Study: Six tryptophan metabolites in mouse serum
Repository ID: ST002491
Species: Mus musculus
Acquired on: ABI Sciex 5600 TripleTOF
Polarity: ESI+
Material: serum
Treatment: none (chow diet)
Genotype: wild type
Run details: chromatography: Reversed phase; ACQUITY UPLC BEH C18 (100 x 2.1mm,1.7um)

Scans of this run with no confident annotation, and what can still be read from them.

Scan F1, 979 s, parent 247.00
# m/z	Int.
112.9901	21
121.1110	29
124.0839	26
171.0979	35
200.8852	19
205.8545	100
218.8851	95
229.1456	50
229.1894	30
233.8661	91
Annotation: Likely inorganic or metal-containing ion. This scan alone may not settle the call.

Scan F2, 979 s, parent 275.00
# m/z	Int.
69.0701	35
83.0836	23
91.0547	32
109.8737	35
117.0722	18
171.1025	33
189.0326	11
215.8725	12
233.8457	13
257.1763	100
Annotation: Likely inorganic or metal-containing ion. This scan alone may not settle the call.

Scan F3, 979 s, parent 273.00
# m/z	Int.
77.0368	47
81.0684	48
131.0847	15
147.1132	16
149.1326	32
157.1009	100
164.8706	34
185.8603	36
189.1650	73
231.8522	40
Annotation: Likely inorganic or metal-containing ion. This scan alone may not settle the call.

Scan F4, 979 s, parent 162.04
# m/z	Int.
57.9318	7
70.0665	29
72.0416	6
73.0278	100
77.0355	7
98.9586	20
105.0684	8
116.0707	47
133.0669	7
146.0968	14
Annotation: Not annotated.

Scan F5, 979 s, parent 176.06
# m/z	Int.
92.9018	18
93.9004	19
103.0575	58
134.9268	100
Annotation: Likely inorganic or metal-containing ion. This scan alone may not settle the call.

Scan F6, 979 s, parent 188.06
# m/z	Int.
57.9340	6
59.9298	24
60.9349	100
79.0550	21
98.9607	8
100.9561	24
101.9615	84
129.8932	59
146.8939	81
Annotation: Likely inorganic or metal-containing ion.

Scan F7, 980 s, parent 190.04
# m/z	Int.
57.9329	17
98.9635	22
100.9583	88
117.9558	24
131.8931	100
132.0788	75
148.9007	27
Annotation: Likely inorganic or metal-containing ion. This scan alone may not settle the call.

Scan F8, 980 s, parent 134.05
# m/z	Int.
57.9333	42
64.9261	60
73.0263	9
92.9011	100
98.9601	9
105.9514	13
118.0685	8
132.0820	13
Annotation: Likely inorganic or metal-containing ion.

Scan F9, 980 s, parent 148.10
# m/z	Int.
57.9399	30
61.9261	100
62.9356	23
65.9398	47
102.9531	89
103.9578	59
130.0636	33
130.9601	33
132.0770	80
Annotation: Likely inorganic or metal-containing ion.

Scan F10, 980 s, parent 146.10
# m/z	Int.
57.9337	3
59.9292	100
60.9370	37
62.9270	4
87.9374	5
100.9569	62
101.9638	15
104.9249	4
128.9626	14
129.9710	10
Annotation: Likely inorganic or metal-containing ion.

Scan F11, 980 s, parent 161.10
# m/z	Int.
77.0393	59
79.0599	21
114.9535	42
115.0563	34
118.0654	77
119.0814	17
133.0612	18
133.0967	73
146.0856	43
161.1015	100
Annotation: No confident match or formula. The spectrum may be mixed.

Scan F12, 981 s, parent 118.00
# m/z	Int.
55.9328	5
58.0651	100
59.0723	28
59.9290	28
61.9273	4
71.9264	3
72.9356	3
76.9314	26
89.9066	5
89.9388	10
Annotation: Likely inorganic or metal-containing ion. This scan alone may not settle the call.

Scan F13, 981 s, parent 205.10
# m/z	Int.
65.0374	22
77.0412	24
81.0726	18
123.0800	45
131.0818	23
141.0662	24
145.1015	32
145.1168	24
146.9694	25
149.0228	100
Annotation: Fragments with one fitting formula: 131.0818 C5H11N2O2+.

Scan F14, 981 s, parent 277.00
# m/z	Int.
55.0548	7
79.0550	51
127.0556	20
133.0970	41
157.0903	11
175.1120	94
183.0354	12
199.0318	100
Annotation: Likely inorganic or metal-containing ion. This scan alone may not settle the call.

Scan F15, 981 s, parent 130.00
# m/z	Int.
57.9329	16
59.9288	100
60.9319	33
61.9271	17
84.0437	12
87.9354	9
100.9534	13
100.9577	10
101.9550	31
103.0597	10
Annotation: Likely inorganic or metal-containing ion.
